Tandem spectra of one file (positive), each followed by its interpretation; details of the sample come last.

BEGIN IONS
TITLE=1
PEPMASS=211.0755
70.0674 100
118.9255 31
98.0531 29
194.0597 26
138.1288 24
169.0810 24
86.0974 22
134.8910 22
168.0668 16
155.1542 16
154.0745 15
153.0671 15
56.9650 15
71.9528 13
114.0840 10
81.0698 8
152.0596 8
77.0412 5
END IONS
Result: Fragments with one fitting formula: 86.0974 C5H12N+. Observed at 22.4 min.

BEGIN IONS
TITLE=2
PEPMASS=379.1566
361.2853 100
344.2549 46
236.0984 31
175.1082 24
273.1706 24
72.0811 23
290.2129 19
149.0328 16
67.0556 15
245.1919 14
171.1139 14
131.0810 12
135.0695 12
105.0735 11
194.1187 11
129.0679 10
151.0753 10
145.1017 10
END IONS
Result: Fragments with one fitting formula: 145.1017 C11H13+, 131.0810 C5H11N2O2+, 72.0811 C4H10N+. Observed at 22.4 min.

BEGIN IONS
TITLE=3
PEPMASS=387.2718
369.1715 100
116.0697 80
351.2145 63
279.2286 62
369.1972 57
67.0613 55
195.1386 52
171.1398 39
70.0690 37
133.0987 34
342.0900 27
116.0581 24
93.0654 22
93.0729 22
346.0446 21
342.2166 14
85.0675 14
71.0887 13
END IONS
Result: Precursor loses C2H7N to 342.2166. Fragments with one fitting formula: 116.0697 C5H10NO2+. Observed at 22.4 min.

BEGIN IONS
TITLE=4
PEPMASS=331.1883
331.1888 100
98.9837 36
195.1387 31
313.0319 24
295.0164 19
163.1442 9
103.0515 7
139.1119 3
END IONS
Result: Best ion formula, uncertain: C18H28NaO4+. Observed at 22.5 min.
Assigned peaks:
331.1888 C18H28NaO4+ precursor
195.1387 C12H19O2+
139.1119 C9H15O+

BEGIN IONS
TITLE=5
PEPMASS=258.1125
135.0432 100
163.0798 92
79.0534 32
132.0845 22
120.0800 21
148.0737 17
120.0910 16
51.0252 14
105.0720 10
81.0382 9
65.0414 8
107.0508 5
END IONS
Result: Ion C15H16NO3+, likely [M+H]+ of C15H15NO3; structure open. Some main peaks are unassigned, so the spectrum may be mixed. Observed at 22.5 min.

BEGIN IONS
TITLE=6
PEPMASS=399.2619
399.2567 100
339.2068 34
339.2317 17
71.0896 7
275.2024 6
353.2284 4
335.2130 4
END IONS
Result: Formula candidates: C24H35N2O3+ (76% of fragment height). Observed at 22.6 min.

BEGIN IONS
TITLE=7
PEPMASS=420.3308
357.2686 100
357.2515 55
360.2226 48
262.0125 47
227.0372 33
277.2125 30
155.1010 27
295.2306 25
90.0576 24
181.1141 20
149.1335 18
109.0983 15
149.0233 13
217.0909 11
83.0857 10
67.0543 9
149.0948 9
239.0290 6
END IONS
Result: Fragments with one fitting formula: 149.1335 C11H17+, 83.0857 C6H11+, 67.0543 C5H7+. Observed at 22.6 min.

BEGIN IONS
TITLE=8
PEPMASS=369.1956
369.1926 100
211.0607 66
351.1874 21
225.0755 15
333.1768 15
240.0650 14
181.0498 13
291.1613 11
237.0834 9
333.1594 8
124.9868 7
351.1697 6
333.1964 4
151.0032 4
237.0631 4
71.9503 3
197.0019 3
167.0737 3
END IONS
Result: Precursor loses H2O to 351.1874, 2 H2O to 333.1768. Observed at 22.6 min.

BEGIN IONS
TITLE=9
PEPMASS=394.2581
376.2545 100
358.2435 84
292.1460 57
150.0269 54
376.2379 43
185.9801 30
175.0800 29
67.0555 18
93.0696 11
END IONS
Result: Best ion formula, uncertain: C22H36NO5+. Observed at 22.7 min.

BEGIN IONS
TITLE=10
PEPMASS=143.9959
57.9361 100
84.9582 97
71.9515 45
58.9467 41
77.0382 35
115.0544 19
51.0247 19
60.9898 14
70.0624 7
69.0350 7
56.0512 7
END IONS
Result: Fragments with one fitting formula: 77.0382 C6H5+. Observed at 22.8 min.

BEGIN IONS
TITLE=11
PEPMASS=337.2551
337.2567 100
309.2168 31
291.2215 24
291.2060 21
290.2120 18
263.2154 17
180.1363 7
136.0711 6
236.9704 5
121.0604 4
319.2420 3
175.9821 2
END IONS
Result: Best ion formula, uncertain: C20H34NO3+. The selected precursor is its M+1 isotope peak. Observed at 22.8 min.

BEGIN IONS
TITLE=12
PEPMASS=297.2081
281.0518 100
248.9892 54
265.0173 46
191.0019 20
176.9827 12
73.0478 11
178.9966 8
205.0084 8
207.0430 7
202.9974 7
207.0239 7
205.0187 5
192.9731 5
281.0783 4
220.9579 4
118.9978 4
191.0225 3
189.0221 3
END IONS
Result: Reads as siloxane background ion. Observed at 23.0 min.

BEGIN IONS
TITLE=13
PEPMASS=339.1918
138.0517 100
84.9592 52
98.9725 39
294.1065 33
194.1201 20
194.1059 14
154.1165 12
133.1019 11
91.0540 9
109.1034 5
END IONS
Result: Fragments with one fitting formula: 133.1019 C10H13+, 91.0540 C7H7+. Observed at 23.1 min.

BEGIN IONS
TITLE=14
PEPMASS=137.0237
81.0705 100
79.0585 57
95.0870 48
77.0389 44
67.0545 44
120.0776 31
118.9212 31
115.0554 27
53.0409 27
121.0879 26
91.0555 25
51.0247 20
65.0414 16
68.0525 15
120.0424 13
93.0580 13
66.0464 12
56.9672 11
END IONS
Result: Best ion formula, uncertain: C7H5O3+. Some main peaks are unassigned, so the spectrum may be mixed. Observed at 23.1 min.

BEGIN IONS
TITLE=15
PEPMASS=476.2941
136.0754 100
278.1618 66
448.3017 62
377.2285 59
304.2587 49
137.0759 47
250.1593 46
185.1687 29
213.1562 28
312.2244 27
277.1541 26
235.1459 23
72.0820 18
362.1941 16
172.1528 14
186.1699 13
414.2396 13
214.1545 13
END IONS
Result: Precursor loses CO to 448.3017. Fragments with one fitting formula: 72.0820 C4H10N+. Formula candidates: C26H42N3O3S+ (76% of fragment height). Observed at 23.1 min.

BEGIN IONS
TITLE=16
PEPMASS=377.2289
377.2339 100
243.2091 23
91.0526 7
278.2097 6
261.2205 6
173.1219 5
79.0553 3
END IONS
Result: Fragments with one fitting formula: 79.0553 C6H7+. Formula candidates: C20H34NaO5+ (87% of fragment height). Observed at 23.2 min.

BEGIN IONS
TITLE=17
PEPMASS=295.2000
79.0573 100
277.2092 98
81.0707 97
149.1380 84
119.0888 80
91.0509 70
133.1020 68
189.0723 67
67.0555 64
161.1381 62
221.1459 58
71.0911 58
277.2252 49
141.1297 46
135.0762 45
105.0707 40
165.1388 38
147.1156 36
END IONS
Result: Best ion formula, uncertain: C16H27N2O3+. Observed at 23.2 min.

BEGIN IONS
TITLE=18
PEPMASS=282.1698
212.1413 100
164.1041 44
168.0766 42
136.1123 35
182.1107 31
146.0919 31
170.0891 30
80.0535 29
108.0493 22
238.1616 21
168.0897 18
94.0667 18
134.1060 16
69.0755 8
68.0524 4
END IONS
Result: Precursor loses C6H10O4 to 136.1123. Fragments with one fitting formula: 146.0919 C5H12N3O2+, 136.1123 C9H14N+. Observed at 23.3 min.

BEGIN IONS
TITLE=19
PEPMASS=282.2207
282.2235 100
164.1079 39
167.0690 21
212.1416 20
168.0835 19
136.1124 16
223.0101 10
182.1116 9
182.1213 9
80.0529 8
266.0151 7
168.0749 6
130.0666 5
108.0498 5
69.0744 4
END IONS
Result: Fragments with one fitting formula: 136.1124 C9H14N+. Observed at 23.3 min.

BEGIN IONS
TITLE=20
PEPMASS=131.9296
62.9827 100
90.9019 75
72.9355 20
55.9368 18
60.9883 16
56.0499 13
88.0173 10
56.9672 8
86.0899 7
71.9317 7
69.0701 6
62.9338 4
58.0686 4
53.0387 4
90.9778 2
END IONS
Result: Reads as inorganic or metal-containing ion. Observed at 23.3 min.

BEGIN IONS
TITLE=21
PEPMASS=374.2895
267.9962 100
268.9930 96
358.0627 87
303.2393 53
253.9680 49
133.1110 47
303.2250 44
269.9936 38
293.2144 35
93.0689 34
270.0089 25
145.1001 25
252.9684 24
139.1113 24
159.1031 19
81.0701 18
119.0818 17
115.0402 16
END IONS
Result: Fragments with one fitting formula: 81.0701 C6H9+. Observed at 23.4 min.

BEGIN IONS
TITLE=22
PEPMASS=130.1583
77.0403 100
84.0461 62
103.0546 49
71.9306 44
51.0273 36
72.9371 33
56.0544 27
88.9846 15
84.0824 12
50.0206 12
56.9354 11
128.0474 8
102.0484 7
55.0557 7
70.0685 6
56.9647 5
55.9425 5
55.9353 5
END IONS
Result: Best ion formula, uncertain: C8H20N+. The call may need more than this one scan. Some main peaks are unassigned, so the spectrum may be mixed. Observed at 23.4 min.

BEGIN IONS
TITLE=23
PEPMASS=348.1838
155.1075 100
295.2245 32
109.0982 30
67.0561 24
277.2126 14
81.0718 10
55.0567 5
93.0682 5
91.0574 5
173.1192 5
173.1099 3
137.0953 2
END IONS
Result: Best ion formula, uncertain: C16H30NO5S+. Observed at 23.6 min.

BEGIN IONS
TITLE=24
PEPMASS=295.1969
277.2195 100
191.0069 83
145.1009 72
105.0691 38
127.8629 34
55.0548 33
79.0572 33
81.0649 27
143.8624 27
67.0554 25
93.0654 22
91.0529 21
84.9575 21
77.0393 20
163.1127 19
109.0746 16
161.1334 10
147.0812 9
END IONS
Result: Fragments with one fitting formula: 77.0393 C6H5+, 67.0554 C5H7+, 55.0548 C4H7+. Observed at 23.7 min.

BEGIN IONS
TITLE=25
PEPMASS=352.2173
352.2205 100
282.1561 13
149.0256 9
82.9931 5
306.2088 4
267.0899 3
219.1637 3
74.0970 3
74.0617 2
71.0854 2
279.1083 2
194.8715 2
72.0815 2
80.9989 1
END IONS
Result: Fragments with one fitting formula: 74.0970 C4H12N+, 72.0815 C4H10N+, 71.0854 C5H11+. Observed at 23.8 min.

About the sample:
Source given for the study: vinegar
MS platform: Agilent 5977B,  TripleTOF5600
Material: commercial vinegar
Dataset: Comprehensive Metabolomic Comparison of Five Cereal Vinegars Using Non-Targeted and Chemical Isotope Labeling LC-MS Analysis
